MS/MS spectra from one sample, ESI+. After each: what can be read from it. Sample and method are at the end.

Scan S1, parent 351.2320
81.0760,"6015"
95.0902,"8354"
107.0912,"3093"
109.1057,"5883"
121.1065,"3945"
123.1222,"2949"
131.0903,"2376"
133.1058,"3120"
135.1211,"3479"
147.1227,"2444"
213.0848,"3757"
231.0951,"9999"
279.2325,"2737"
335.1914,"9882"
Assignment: Ion formula probably C24H31O2+. May be an in-source fragment. Much of the strong signal is not assigned to this ion. tR 5.7 min.

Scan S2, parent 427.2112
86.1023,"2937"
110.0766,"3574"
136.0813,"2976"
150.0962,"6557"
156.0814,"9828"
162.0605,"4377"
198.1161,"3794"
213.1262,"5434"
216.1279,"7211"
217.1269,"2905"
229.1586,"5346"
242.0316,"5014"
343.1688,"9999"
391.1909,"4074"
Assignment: Likely calcium adduct ion: CaC16H37NO9+. tR 2.9 min.

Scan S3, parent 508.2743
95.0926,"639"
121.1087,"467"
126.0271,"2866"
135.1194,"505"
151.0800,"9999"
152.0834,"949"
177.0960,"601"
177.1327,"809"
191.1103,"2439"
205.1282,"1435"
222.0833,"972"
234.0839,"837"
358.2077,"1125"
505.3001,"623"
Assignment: C27H42NO6S+; most likely C27H41NO6S as [M+H]+. No structure assigned. tR 5.9 min.
Chance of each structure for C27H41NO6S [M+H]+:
- CC(=CCCC1(C)CCc2cc(O)c(C)c(C)c2O1)CCC=C(C)CCC(=O)NCCS(=O)(=O)O (in silico), p=0.21
- not listed, p=0.79
Annotated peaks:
- 151.0800: C6H15O2S+
- 177.0960: C8H17O2S+
- 177.1327: C9H21OS+
- 191.1103: C9H19O2S+
- 205.1282: C10H21O2S+
- 358.2077: C18H32NO4S+

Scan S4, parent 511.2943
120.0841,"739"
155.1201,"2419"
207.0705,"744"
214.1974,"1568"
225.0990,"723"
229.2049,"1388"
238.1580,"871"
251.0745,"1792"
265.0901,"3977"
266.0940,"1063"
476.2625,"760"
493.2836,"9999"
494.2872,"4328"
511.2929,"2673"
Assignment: Neutral losses: H2O to 493.2836. By mass alone: 155.1201 C8H15N2O+. No confident formula. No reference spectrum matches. tR 2.3 min.

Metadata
Organism: Mus musculus
Mass spectrometer: impact
Study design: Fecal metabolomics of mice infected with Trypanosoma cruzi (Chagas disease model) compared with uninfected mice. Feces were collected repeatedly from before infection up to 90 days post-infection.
Material: feces
Time: day 24 post-infection
Health: healthy
Method: LC-MS C18 positive ESI, maXis Impact
Infection phase: post
Treatment: uninfected control
Latitude and longitude as deposited: 32.84 N, 117.26 W
Extract: 50% methanol
Accession: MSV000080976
